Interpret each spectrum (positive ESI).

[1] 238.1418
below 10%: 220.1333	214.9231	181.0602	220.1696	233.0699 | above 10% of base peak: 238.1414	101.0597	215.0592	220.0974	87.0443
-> Ion formula probably C11H21NNaO3+. Another ion of the same compound would help confirm this. RT = 7.2 min

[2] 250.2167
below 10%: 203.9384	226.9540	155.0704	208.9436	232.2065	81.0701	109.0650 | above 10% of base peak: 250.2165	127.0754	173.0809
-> Mass differences fit H2O to 232.2065. Ion formula probably C16H28NO+. This spectrum alone may not be enough to confirm it. RT = 7.4 min

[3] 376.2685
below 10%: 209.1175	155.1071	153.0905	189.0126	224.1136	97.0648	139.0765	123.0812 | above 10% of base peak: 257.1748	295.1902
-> Small ions: 155.1071 C9H15O2+, 123.0812 C8H11O+, 97.0648 C6H9O+. Candidate ion formulas, none certain: C19H38NO6+ (73% of fragment height). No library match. RT = 7.5 min

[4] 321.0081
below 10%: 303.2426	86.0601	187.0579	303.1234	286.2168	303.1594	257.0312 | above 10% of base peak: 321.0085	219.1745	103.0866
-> Composition C10H10N4NaO3S2+; not identified further. Another ion of the same compound would help confirm this. RT = 7.7 min

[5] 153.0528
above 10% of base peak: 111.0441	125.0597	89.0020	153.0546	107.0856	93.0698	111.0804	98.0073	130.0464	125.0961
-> Small ions: 125.0597 C7H9O2+, 111.0441 C6H7O2+, 93.0698 C7H9+. No confident formula. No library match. RT = 7.7 min

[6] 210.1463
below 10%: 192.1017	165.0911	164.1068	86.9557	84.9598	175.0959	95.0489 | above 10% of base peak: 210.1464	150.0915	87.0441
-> Composition C10H21NNaO2+; not identified further. Another ion of the same compound would help confirm this. RT = 7.8 min

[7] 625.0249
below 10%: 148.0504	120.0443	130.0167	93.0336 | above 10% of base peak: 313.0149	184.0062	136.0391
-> C22H19Cl2N8O6S2+; most likely C11H9ClN4O3S as [2M+H]+. No structure assigned. Another ion of the same compound would help confirm this. RT = 8.0 min

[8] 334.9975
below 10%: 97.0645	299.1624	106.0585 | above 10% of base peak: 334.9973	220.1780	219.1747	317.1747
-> Composition C11H9ClN4NaO3S+; not identified further. Another ion of the same compound would help confirm this. RT = 8.0 min

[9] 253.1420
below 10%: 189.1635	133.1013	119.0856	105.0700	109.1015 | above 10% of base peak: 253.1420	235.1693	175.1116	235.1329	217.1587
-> Ion formula probably C14H21O4+. Another ion of the same compound would help confirm this. RT = 8.0 min

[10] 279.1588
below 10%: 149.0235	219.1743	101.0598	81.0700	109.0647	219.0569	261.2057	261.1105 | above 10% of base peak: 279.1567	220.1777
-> Small ions: 101.0598 C5H9O2+, 81.0700 C6H9+. Candidate ion formulas, none certain: C10H24N4O3P+ (69% of fragment height). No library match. RT = 8.0 min

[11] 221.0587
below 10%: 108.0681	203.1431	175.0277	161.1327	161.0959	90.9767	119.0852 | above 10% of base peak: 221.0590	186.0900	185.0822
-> Mass differences fit HCl to 185.0822. C10H10ClN4+; most likely C10H9ClN4 as [M+H]+. No structure assigned. RT = 8.2 min

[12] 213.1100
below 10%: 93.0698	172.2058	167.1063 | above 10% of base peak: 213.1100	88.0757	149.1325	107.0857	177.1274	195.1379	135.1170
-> Ion formula probably C9H18NaO4+. Another ion of the same compound would help confirm this. RT = 8.2 min

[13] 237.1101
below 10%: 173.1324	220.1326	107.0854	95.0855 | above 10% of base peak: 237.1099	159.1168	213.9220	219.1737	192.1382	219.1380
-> Composition C11H18NaO4+; not identified further. Another ion of the same compound would help confirm this. RT = 8.5 min

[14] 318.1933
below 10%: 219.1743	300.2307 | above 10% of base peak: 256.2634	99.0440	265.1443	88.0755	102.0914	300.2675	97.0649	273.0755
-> Small ions: 102.0914 C5H12NO+, 97.0649 C6H9O+, 88.0755 C4H10NO+. No confident formula. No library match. RT = 8.5 min

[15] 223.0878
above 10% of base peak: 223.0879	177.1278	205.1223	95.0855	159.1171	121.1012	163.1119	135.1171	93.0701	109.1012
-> Small ions: 163.1119 C11H15O+, 159.1171 C12H15+, 135.1171 C10H15+, 121.1012 C9H13+, 109.1012 C8H13+, 95.0855 C7H11+, 93.0701 C7H9+. No confident formula. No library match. RT = 8.5 min

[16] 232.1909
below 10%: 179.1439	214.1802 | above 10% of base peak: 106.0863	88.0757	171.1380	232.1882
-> [M+H]+ of C12H25NO3, probably N,N-bis(2-hydroxyethyl)octanamide, CCCCCCCC(=O)N(CCO)CCO. Likely class: Fatty Acyls. RT = 8.5 min.
Structure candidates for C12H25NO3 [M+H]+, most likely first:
N,N-bis(2-hydroxyethyl)octanamide, CCCCCCCC(=O)N(CCO)CCO 78%
other 22%

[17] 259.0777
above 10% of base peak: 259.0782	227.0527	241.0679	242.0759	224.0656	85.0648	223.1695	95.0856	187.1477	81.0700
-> Mass differences fit H2O to 241.0679, CH4O to 227.0527. Small ions: 95.0856 C7H11+, 85.0648 C5H9O+, 81.0700 C6H9+. Candidate ion formulas, none certain: C15H15O2S+ (68% of fragment height); C9H16NaO7+ (65% of fragment height). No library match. RT = 8.6 min

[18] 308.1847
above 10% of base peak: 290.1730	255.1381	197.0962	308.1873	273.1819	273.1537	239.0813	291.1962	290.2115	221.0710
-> No confident formula. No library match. RT = 8.8 min

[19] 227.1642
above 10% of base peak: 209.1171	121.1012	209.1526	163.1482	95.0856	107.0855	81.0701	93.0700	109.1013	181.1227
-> Mass differences fit H2O to 209.1526, C2H6O to 181.1227, CH2O2 + H2O to 163.1482. C13H23O3+; most likely C13H22O3 as [M+H]+. No structure assigned. RT = 8.8 min

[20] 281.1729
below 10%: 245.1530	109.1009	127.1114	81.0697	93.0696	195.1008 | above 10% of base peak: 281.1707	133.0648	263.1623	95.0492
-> Mass differences fit H2O to 263.1623, 2 H2O to 245.1530. Candidate ion formulas, none certain: C10H26N4O3P+ (100% of fragment height). Top candidate: [M+H]+ of C10H25N4O3P. If C10H26N4O3P+: fragment formulas: 109.1009 C8H13+, 93.0696 C7H9+, 81.0697 C6H9+. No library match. RT = 8.8 min

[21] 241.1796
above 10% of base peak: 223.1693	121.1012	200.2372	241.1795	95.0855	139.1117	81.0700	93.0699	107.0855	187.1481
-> Mass differences fit H2O to 223.1693, 3 H2O to 187.1481. C14H25O3+; most likely C14H24O3 as [M+H]+. No structure assigned. RT = 8.9 min

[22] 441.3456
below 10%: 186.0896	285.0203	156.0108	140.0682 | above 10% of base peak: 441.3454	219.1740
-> C26H46N2NaO2+; most likely C26H46N2O2 as [M+Na]+. No structure assigned. Another ion of the same compound would help confirm this. RT = 9.0 min

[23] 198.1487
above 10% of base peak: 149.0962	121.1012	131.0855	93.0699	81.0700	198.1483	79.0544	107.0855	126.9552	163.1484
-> Mass differences fit C3H9NO2 to 107.0855. Peaks explained: 149.0962 C10H13O+, 131.0855 C10H11+, 121.1012 C9H13+, 93.0699 C7H9+, 81.0700 C6H9+, 79.0544 C6H7+. Ion formula probably C11H20NO2+. RT = 9.1 min

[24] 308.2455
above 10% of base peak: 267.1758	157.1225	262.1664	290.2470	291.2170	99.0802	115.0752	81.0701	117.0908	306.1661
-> Small ions: 81.0701 C6H9+. No confident formula. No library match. RT = 9.2 min

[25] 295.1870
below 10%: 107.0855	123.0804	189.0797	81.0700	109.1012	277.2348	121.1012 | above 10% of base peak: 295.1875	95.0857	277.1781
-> Small ions: 109.1012 C8H13+, 95.0857 C7H11+, 81.0700 C6H9+. No confident formula. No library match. RT = 9.2 min

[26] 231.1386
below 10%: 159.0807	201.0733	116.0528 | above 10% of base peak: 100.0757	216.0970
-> Ion formula probably C15H19O2+. Possibly formed in the source. Some main peaks are unassigned, so the spectrum may be mixed. RT = 9.2 min

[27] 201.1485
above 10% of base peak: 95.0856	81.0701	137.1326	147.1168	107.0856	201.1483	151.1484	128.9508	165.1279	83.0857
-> Mass differences fit 2 H2O to 165.1279, 3 H2O to 147.1168, CH2O2 + H2O to 137.1326. Assigned ions: 95.0856 C7H11+, 81.0701 C6H9+. C11H21O3+; most likely C11H20O3 as [M+H]+. No structure assigned. RT = 9.3 min.
Structure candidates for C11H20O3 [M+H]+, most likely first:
9-acetyl pelargonic acid, CC(=O)CCCCCCCCC(=O)O 26%
other 74%

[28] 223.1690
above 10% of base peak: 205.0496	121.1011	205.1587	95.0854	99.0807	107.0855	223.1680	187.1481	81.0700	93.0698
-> Mass differences fit H2O to 205.1587, 2 H2O to 187.1481. C14H23O2+; most likely C14H22O2 as [M+H]+. No structure assigned. RT = 9.3 min

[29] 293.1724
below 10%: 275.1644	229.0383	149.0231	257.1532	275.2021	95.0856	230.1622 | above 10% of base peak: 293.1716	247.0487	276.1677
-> Ion formula probably C15H26NaO4+. Another ion of the same compound would help confirm this. RT = 9.3 min

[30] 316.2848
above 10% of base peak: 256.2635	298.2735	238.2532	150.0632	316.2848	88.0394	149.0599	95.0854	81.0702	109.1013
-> Mass differences fit H2O to 298.2735, C2H4O2 to 256.2635. Composition C18H38NO3+; not identified further. A better scan would help confirm this. RT = 9.3 min

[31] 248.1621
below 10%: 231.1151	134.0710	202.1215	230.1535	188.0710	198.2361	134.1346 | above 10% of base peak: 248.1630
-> Mass differences fit C2H6O to 202.1215. No confident formula. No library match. RT = 9.4 min

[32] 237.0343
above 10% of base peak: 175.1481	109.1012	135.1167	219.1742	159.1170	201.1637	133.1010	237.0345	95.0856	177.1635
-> No confident formula. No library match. RT = 9.5 min

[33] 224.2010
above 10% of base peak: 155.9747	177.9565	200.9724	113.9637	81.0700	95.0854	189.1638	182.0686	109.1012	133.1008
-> Mass differences fit H2O + NH3 to 189.1638. Fragment formulas: 95.0854 C7H11+, 81.0700 C6H9+. Composition C14H26NO+; not identified further. Some main peaks are unassigned, so the spectrum may be mixed. RT = 9.5 min

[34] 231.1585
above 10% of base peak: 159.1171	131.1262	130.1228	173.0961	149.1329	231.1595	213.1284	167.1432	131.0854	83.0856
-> Mass differences fit CH2O2 + H2O to 167.1432. Composition C12H23O4+; not identified further. RT = 9.5 min
